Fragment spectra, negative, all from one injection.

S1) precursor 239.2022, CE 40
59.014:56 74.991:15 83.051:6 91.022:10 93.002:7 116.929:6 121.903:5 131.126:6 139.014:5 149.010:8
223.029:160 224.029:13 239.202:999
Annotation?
Ion C15H27O2-, likely [M-H]- of C15H28O2; structure open. tR 14.3 min.

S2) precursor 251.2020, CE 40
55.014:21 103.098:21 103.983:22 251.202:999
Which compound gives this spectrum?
Ion formula C16H27O2-; adduct and structure open. A better scan would help confirm this. tR 14.2 min.

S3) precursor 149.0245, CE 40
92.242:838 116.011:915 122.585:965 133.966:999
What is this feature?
Tentative composition C8H5O3-. A better scan would help confirm this. Much of the strong signal is not assigned to this ion. tR 14.2 min.

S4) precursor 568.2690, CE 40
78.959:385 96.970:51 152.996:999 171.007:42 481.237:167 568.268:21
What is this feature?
Probably LPS 22:6, C28H44NO9P, as [M-H]-. tR 14.3 min.
Peak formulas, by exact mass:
78.959 O3P-
96.970 H2O4P-
152.996 C3H6O5P-
171.007 C3H8O6P-
481.237 C25H38O7P- (loss of C3H5NO2)
568.268 C28H43NO9P- precursor

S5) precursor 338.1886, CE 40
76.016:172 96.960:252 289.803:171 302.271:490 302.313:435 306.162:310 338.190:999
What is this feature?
Tentative composition C20H24N3O2-. A better scan would help confirm this. tR 14.2 min.

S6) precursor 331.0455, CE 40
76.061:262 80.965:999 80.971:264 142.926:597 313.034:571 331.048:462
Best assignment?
Reads as inorganic or metal-containing ion. tR 14.1 min.

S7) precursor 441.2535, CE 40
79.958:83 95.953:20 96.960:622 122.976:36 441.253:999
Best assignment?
[M-H]- of C20H42O8S; a weak lead is CCCCCCCCCCCCOCCOCCOCCOCCOS(=O)(=O)O or something close to it. Likely class: Organic sulfuric acids and derivatives. tR 14.2 min.
Chance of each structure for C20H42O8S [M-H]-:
CCCCCCCCCCCCOCCOCCOCCOCCOS(=O)(=O)O 59%
something else 41%
Peak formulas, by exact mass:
96.960 HO4S-
122.976 C2H3O4S-
441.253 C20H41O8S- precursor

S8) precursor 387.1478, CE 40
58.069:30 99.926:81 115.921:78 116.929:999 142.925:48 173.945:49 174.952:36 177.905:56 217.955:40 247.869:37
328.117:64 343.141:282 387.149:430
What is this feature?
Likely iron adduct ion: FeC17H31O6-. tR 14.3 min.

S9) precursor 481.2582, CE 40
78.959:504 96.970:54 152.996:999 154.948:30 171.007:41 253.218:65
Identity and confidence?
Probably LPG 16:1, C22H43O9P, as [M-H]-. tR 14.3 min.
Peak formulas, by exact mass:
78.959 O3P-
96.970 H2O4P-
152.996 C3H6O5P-
171.007 C3H8O6P-
253.218 C16H29O2-

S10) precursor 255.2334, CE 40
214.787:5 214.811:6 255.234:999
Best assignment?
Tentative composition C16H31O2-. A better scan would help confirm this. tR 14.2 min.

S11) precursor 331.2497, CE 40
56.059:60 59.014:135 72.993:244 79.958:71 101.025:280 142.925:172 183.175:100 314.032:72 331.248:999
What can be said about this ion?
Tentative composition C18H35O5-. tR 14.3 min.
Peak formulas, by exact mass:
59.014 C2H3O2-
72.993 C2HO3-
101.025 C4H5O3-
183.175 C12H23O-
331.248 C18H35O5- precursor

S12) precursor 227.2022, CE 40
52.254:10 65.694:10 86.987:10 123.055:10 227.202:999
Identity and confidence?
Tentative composition C14H27O2-. A better scan would help confirm this. tR 14.3 min.

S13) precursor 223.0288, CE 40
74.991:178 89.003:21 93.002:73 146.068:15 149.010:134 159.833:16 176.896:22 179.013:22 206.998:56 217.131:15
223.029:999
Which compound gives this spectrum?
Formula candidates: C7H11O6S- 0.73. The first would be C7H12O6S as [M-H]-. Under C7H11O6S-: fragment formulas: 206.998 C6H7O6S-, 149.010 C4H5O6-, 93.002 C2H5O2S-, 74.991 C2H3OS-. tR 14.2 min.

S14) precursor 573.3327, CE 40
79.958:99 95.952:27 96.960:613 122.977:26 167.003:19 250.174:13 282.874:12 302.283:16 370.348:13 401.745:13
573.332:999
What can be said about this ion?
Ion C26H53O11S-, likely [M-H]- of C26H54O11S; structure open. tR 14.3 min.
Chance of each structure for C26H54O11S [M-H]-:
CCCCCCCCCCCCOCCOCCOCCOCCOCCOCCOCCOS(=O)(=O)O 46%
something else 54%
Peak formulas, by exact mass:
96.960 HO4S-
122.977 C2H3O4S-
573.332 C26H53O11S- precursor

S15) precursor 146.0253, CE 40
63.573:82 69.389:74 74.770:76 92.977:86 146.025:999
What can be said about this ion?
Tentative composition C8H4NO2-. A better scan would help confirm this. tR 14.1 min.

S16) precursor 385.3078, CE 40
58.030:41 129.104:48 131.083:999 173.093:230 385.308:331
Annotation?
Likely 3-hydroxyhexadecanoyl ornithine, CCCCCCCCCCCCCC(O)CC(=O)NC(CCCN)C(=O)O or a close isomer (C21H42N2O4, [M-H]-). tR 14.2 min.
Chance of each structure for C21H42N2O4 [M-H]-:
3-hydroxyhexadecanoyl ornithine, CCCCCCCCCCCCCC(O)CC(=O)NC(CCCN)C(=O)O 50%
something else 50%
Peak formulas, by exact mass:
58.030 C2H4NO-
129.104 C6H13N2O-
131.083 C5H11N2O2-
173.093 C7H13N2O3-
385.308 C21H41N2O4- precursor

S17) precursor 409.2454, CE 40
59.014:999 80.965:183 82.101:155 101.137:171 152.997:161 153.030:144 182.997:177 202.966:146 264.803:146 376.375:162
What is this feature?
Formula candidates: C19H37O9- 0.28. tR 14.2 min.

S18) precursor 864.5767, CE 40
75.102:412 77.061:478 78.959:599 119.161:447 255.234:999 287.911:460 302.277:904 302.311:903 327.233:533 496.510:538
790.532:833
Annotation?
Ion formula C48H83NO10P-; adduct and structure open. A better scan would help confirm this. tR 14.2 min.
Peak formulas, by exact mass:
77.061 C3H9O2-
78.959 O3P-
255.234 C16H31O2-
327.233 C22H31O2-
496.510 C32H66NO2-

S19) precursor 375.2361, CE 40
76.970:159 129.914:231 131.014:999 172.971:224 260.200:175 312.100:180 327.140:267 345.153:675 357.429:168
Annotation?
Tentative composition C23H33O4-. The selected precursor is its M+2 isotope peak. tR 14.2 min.

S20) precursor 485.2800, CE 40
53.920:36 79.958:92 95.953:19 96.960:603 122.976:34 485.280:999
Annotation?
[M-H]- of C22H46O9S; a weak lead is C12-alkyl-5-ethoxy-sulfate, CCCCCCCCCCCCOCCOCCOCCOCCOCCOS(=O)(=O)O or something close to it. Likely class: Organic sulfuric acids and derivatives. tR 14.2 min.
Chance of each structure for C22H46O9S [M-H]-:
C12-alkyl-5-ethoxy-sulfate, CCCCCCCCCCCCOCCOCCOCCOCCOCCOS(=O)(=O)O 51%
something else 49%
Peak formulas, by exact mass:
96.960 HO4S-
122.976 C2H3O4S-
485.280 C22H45O9S- precursor

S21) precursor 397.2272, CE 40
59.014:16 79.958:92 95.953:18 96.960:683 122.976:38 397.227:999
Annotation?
[M-H]- of C18H38O7S; a weak lead is 2-[2-(2-dodecoxyethoxy)ethoxy]ethyl hydrogen sulfate, CCCCCCCCCCCCOCCOCCOCCOS(=O)(=O)O or something close to it. Likely class: Organic sulfuric acids and derivatives. tR 14.2 min.
Chance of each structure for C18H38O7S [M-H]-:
2-[2-(2-dodecoxyethoxy)ethoxy]ethyl hydrogen sulfate, CCCCCCCCCCCCOCCOCCOCCOS(=O)(=O)O 59%
something else 41%
Peak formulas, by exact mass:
96.960 HO4S-
122.976 C2H3O4S-
397.227 C18H37O7S- precursor

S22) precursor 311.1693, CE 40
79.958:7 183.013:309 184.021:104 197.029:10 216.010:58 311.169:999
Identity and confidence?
[M-H]- of C17H28O3S; a weak lead is 4-undecan-2-ylbenzenesulfonic acid, CCCCCCCCCC(C)c1ccc(S(=O)(=O)O)cc1 or something close to it. tR 14.1 min.
Chance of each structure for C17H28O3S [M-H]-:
4-undecan-2-ylbenzenesulfonic acid, CCCCCCCCCC(C)c1ccc(S(=O)(=O)O)cc1 16%
4-undecan-3-ylbenzenesulfonic acid, CCCCCCCCC(CC)c1ccc(S(=O)(=O)O)cc1 5%
C11-LAS, CCCCCCC(CCCC)c1ccc(S(=O)(=O)O)cc1 4%
something else 75%
Peak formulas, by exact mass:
183.013 C8H7O3S-
184.021 C8H8O3S-•
311.169 C17H27O3S- precursor

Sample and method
Organism or sample type: Mus musculus
Mass spectrometer: Thermo Q Exactive HF hybrid Orbitrap
Run details: material: anterior cingulate cortex; strain: FVB129 (wild-type control for FMR1); genotype: wild type; treatment: WT; chromatography: Reversed phase; Thermo Hypersil GOLD aQ (100 x 2.1mm,1.9um); sample source: Anterior Cingulate Cortex
Data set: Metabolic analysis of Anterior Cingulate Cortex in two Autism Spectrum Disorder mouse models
